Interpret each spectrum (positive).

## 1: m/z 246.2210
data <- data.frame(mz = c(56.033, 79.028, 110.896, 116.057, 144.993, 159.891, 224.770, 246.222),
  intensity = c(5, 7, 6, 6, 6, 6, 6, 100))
Ion formula probably C17H28N+. This scan alone may not settle the call. Elutes at 9.5 min.

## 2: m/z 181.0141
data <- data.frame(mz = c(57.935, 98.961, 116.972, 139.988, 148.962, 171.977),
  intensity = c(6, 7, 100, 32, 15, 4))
Reads as inorganic or metal-containing ion. Elutes at 9.5 min.

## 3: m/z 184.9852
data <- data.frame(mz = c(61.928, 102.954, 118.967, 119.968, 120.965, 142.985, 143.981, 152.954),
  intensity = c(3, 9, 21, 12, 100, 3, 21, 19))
Reads as inorganic or metal-containing ion. Elutes at 9.5 min.

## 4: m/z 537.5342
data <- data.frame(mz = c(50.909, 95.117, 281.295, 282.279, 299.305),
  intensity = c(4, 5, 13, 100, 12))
Likely N-[2-(hexadecanoylamino)ethyl]hexadecanamide, CCCCCCCCCCCCCCCC(=O)NCCNC(=O)CCCCCCCCCCCCCCC or a close isomer (C34H68N2O2, [M+H]+). Likely class: Fatty Acyls. Elutes at 9.5 min.
Peaks: 299.305 C18H39N2O+ | 282.279 C18H36NO+ | 281.295 C18H37N2+
Structure candidates for C34H68N2O2 [M+H]+, most likely first: N-[2-(hexadecanoylamino)ethyl]hexadecanamide, CCCCCCCCCCCCCCCC(=O)NCCNC(=O)CCCCCCCCCCCCCCC 74% | something else 26%

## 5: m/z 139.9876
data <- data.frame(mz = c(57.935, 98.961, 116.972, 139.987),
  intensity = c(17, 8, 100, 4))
Reads as inorganic or metal-containing ion. This scan alone may not settle the call. Elutes at 9.5 min.

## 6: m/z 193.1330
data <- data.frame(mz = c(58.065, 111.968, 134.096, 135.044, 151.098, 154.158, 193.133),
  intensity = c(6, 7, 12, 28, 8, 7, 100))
Ion formula probably C11H17N2O+. This scan alone may not settle the call. Elutes at 9.5 min.

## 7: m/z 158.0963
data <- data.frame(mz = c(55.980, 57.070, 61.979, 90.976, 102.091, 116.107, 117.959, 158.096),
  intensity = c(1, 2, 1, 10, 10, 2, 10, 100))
Reads as inorganic or metal-containing ion. This scan alone may not settle the call. Elutes at 9.4 min.

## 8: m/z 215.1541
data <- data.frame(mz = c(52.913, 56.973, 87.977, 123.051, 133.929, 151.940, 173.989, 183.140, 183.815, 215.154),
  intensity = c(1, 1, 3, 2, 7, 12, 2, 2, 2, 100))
Reads as inorganic or metal-containing ion. Elutes at 9.4 min.

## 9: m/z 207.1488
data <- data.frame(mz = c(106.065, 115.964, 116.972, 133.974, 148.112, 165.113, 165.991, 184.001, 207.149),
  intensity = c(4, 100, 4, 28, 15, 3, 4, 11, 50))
Ion formula probably C12H19N2O+. This ion alone may not settle the call. Elutes at 9.4 min.

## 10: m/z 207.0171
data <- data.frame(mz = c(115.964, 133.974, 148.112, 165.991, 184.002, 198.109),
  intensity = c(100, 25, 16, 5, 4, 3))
Reads as inorganic or metal-containing ion. Elutes at 9.5 min.

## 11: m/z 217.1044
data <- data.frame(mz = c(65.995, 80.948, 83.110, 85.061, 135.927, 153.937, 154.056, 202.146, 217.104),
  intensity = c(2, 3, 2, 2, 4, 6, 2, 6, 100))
Reads as inorganic or metal-containing ion. This scan alone may not settle the call. Elutes at 9.4 min.

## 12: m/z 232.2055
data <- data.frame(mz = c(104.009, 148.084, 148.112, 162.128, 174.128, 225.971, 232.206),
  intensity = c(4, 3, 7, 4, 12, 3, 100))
C16H26N+; most likely C16H25N as [M+H]+. No structure assigned. Elutes at 9.4 min.
Peaks: 232.206 C16H26N+ precursor | 174.128 C12H16N+ loss of C4H10 | 162.128 C11H16N+ loss of C5H10 | 148.112 C10H14N+ loss of C6H12

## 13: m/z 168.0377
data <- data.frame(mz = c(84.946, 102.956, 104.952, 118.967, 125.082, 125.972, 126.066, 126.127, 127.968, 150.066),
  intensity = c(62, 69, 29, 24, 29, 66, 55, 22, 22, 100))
Reads as inorganic or metal-containing ion. This scan alone may not settle the call. Elutes at 9.5 min.

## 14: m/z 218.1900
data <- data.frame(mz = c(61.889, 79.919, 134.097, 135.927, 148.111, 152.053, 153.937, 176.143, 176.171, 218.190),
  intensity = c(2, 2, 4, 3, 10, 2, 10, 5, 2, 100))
Ion formula probably C15H24N+. Elutes at 9.4 min.

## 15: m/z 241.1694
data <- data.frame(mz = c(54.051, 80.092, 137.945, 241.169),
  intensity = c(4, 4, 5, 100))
Ion formula probably C16H21N2+. Elutes at 9.4 min.

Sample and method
Sample origin: Rattus
Acquired on: Q Exactive
Preparation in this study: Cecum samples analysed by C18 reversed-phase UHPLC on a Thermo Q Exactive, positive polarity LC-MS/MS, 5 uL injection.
Material: cecum
Method: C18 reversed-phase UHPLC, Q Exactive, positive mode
Data set: SEED - Rat Cecum
